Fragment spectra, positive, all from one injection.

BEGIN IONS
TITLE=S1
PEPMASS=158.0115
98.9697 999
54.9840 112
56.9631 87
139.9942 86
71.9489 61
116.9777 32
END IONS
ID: Reads as inorganic or metal-containing ion. (p = 0.80). tR 11 s.

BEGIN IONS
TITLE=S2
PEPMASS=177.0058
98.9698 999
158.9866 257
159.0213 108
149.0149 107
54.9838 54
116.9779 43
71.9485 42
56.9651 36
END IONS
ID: Reads as inorganic or metal-containing ion. (p = 0.80). tR 15 s.

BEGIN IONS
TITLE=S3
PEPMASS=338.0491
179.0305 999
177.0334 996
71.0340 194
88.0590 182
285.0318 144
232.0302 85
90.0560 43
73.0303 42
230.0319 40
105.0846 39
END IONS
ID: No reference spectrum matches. No formula scored well. tR 19 s.

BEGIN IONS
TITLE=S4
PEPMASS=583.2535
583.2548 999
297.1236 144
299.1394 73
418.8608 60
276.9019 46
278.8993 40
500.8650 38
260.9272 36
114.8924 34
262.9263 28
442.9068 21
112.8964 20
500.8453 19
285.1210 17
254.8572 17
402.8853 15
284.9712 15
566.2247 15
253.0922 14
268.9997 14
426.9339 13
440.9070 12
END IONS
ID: Ion formula probably C33H35N4O6+. tR 23 s.

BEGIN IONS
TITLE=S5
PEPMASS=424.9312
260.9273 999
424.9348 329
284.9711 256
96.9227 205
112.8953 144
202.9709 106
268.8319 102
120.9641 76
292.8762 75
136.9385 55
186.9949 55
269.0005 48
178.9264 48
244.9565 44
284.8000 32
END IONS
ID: Reads as inorganic or metal-containing ion. (p = 0.80). tR 24 s.

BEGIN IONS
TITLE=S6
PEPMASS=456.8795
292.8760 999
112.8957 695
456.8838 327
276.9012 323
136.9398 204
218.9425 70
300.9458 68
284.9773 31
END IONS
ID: Reads as inorganic or metal-containing ion. (p = 0.80). tR 25 s.

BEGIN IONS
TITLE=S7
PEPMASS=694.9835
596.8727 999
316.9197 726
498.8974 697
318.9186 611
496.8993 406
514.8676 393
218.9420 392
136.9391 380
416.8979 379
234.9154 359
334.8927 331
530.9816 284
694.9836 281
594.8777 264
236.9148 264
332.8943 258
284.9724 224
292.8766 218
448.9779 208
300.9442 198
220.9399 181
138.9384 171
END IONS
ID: Reads as inorganic or metal-containing ion. (p = 0.80). tR 26 s.

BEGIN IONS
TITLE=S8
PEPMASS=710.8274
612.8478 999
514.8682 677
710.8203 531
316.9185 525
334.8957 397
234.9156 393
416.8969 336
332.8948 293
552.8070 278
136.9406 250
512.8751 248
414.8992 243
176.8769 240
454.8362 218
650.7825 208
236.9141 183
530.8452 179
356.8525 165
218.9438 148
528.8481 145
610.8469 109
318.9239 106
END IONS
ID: Probably not a sample metabolite as such: salt cluster ion, C9H13O20PNa7K2+. (p = 0.53). tR 30 s.

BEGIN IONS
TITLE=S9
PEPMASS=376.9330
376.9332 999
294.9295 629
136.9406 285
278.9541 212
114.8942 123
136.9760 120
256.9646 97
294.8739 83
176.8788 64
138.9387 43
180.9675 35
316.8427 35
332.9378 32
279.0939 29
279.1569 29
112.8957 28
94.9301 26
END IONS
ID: Reads as inorganic or metal-containing ion. (p = 0.80). tR 32 s.

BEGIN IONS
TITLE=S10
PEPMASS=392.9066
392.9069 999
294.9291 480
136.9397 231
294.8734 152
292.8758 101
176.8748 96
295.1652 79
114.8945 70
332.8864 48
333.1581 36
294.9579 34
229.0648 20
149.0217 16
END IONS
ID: Reads as inorganic or metal-containing ion. (p = 0.80). tR 32 s.

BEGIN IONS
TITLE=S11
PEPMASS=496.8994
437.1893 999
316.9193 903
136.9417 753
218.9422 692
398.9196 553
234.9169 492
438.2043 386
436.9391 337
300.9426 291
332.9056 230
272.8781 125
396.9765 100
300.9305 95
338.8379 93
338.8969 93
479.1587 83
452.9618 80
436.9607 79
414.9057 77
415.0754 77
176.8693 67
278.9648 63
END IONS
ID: Reads as inorganic or metal-containing ion. (p = 0.80). tR 33 s.

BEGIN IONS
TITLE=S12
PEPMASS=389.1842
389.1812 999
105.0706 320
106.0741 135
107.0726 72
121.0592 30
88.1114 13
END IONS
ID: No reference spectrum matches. Ranked ion formulas (unconfirmed): C24H25N2O3+ (88% of fragment height). Fragments with one fitting formula: 105.0706 C8H9+. tR 34 s.

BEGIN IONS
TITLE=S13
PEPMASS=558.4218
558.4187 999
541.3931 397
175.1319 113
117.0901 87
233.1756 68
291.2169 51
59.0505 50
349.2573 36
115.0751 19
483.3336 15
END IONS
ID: Tentatively PPG (9), CC(O)COC(C)COC(C)COC(C)COC(C)COC(C)COC(C)COC(C)COC(C)CO (C27H56O10, [M+NH4]+). (p = 0.67). tR 36 s.
Candidates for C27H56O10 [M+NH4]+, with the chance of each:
  PPG (9), CC(O)COC(C)COC(C)COC(C)COC(C)COC(C)COC(C)COC(C)COC(C)CO, p=0.67
  not listed, p=0.33
Assigned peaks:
  115.0751 C6H11O2+
  117.0901 C6H13O2+
  175.1319 C9H19O3+
  233.1756 C12H25O4+
  291.2169 C15H31O5+
  541.3931 C27H57O10+ loss of NH3
  558.4187 C27H60NO10+ (precursor)

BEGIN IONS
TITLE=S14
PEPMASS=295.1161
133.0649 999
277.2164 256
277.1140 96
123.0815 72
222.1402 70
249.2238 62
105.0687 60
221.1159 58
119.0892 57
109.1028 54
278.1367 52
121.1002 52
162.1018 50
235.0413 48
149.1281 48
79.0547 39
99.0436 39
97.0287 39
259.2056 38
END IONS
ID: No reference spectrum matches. No formula scored well. Neutral losses: C6H10O5 to 133.0649. Fragments with one fitting formula: 123.0815 C8H11O+. tR 42 s.

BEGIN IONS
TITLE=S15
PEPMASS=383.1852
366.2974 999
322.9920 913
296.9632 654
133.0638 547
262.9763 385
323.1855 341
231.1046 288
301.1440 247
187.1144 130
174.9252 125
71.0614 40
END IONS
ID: Ion formula probably C23H27O5+. Another ion of the same compound would help confirm this. tR 63 s.

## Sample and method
Source: Homo sapiens
Study design: Lipidomics of retinal exudates in Coats disease, comparing subretinal fluid and cyst/blood-derived material with plasma from patients and a control. Pooled plasma, lipid standards and experiment pools serve as quality and reference samples.
Clinical group: Coats disease
Material: plasma
Project: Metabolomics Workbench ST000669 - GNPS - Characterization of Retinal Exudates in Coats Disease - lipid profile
Tags: Metabolomics Workbench, ST000669, MS analysis
